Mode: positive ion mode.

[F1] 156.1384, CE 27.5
59.0500; 1000 <C3H7O+ (loss of C6H11N)>
82.0657; 46 <C5H8N+ (loss of C4H10O)>
98.0969; 837 <C6H12N+ (loss of C3H6O)>
124.1123; 363 <C8H14N+ (loss of CH4O)>
156.1384; 579 <C9H18NO+ precursor>
C9H18NO+; most likely C9H17NO as [M+H]+. No structure assigned.
Structure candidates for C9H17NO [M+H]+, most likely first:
  N-(1-methoxyethyl)-N-prop-2-enylprop-2-en-1-amine, C=CCN(CC=C)C(C)OC (17%)
  N-(1-methoxyethyl)cyclohexanimine, COC(C)N=C1CCCCC1 (3%)
  none of these (80%)

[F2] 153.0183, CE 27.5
51.0238; 44 <C4H3+ (loss of C3H2O4)>
69.0344; 28 <C4H5O+ (loss of C3O3)>
69.0709; 22
79.0186; 508 <C5H3O+ (loss of C2H2O3)>
79.0550; 64
81.0706; 51
83.0499; 29
93.0705; 39
95.0499; 37
96.0814; 30
97.0289; 88 <C5H5O2+ (loss of C2O2)>
97.0654; 31
107.0133; 139
107.0495; 50
107.0859; 47
111.0446; 39
125.0236; 178 <C6H5O3+ (loss of CO)>
125.0599; 26
143.0341; 366
153.0182; 1000 <C7H5O4+ precursor>
Best ion formula, uncertain: C7H5O4+. This spectrum alone may not be enough to confirm it.
Structure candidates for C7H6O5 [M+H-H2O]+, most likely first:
  Gallic acid, O=C(O)c1cc(O)c(O)c(O)c1 (42%)
  none of these (58%)

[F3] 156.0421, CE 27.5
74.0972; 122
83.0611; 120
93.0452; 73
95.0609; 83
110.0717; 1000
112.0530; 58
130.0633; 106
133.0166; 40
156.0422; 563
Low-mass fragments fit 93.0452 C5H5N2+.

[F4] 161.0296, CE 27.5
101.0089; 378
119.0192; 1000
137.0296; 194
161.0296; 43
Reads as magnesium adduct ion (MgC4H9O5+).

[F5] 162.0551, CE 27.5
53.0394; 7 <C4H5+ (loss of C5H3NO2)>
56.9655; 8
67.0550; 17
71.0499; 27
74.0608; 6
79.0550; 17 <C6H7+ (loss of C3HNO2)>
89.0392; 42 <C7H5+ (loss of C2H3NO2)>
91.0548; 6 <C7H7+ (loss of C2HNO2)>
92.0498; 6 <C6H6N+ (loss of C3H2O2)>
94.0657; 8
95.0496; 8 <C6H7O+ (loss of C3HNO)>
102.9687; 22
103.0547; 20 <C8H7+ (loss of CHNO2)>
104.0579; 7
105.0701; 10
106.0656; 9 <C7H8N+ (loss of C2O2)>
106.0736; 27
107.0494; 16 <C7H7O+ (loss of C2HNO)>
109.1016; 11
116.0500; 38 <C8H6N+ (loss of CH2O2)>
116.0578; 7
117.0338; 27 <C8H5O+ (loss of CH3NO)>
120.0205; 9 <C7H4O2+•>
120.0448; 38 <C7H6NO+ (loss of C2H2O)>
120.0809; 9
120.9788; 17
121.0077; 6
131.0495; 19
134.0597; 12 <C8H8NO+ (loss of CO)>
134.0684; 13
135.0442; 53 <C8H7O2+ (loss of HCN)>
138.9896; 8
139.0180; 8
144.0446; 9 <C9H6NO+ (loss of H2O)>
145.0285; 24 <C9H5O2+ (loss of NH3)>
162.0550; 1000 <C9H8NO2+ precursor>
C9H8NO2+; most likely C9H7NO2 as [M+H]+. No structure assigned.

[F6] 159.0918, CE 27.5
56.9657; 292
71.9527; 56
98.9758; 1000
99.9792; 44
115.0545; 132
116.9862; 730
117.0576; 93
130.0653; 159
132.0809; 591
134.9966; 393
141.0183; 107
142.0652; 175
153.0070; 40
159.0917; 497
Best ion formula, uncertain: C10H11N2+. Much of the strong signal is not assigned to this ion.

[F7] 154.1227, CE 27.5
70.0659; 69 <C4H8N+ (loss of C5H8O)>
96.0813; 186 <C6H10N+ (loss of C3H6O)>
112.1124; 90 <C7H14N+ (loss of C2H2O)>
154.1227; 1000 <C9H16NO+ precursor>
Tentatively Pseudopelletierine, CN1C2CCCC1CC(=O)C2 (C9H15NO, [M+H]+).
Structure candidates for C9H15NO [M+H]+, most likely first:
  Pseudopelletierine, CN1C2CCCC1CC(=O)C2 (56%)
  5-methyl-2,3,5,6,8,8a-hexahydro-1H-indolizin-7-one, CC1CC(=O)CC2CCCN12 (5%)
  1-(1-methylpiperidin-2-ylidene)propan-2-one, CC(=O)C=C1CCCCN1C (4%)
  10-azabicyclo[4.3.1]decan-8-one, O=C1CC2CCCCC(C1)N2 (4%)
  none of these (31%)

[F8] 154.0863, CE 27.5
55.0551; 40 <C4H7+ (loss of C4H5NO2)>
67.0548; 6 <C5H7+ (loss of C3H5NO2)>
69.0342; 5 <C4H5O+ (loss of C4H7NO)>
70.0659; 9 <C4H8N+ (loss of C4H4O2)>
79.0548; 18 <C6H7+ (loss of C2H5NO2)>
81.0706; 73 <C6H9+ (loss of C2H3NO2)>
82.0657; 11 <C5H8N+ (loss of C3H4O2)>
83.0861; 10 <C6H11+ (loss of C2HNO2)>
91.0546; 6 <C7H7+ (loss of CH5NO2)>
93.0579; 5
96.0814; 62 <C6H10N+ (loss of C2H2O2)>
97.0526; 27
98.0606; 28 <C5H8NO+ (loss of C3H4O)>
98.0971; 18 <C6H12N+ (loss of C2O2)>
108.0812; 30 <C7H10N+ (loss of CH2O2)>
109.0652; 53 <C7H9O+ (loss of CH3NO)>
110.0605; 40 <C6H8NO+ (loss of C2H4O)>
111.0684; 41
112.1124; 5
125.0836; 7
126.0916; 30 <C7H12NO+ (loss of CO)>
139.0627; 45 <C7H9NO2+•>
152.0704; 6
154.0863; 1000 <C8H12NO2+ precursor>
C8H12NO2+; most likely C8H11NO2 as [M+H]+. No structure assigned.

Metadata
Source given for the study: Punica granatum
Mass spectrometer: Q Exactive
Dataset: Reference metabolome of Punica granatum, several tissues, redundant spectra removed
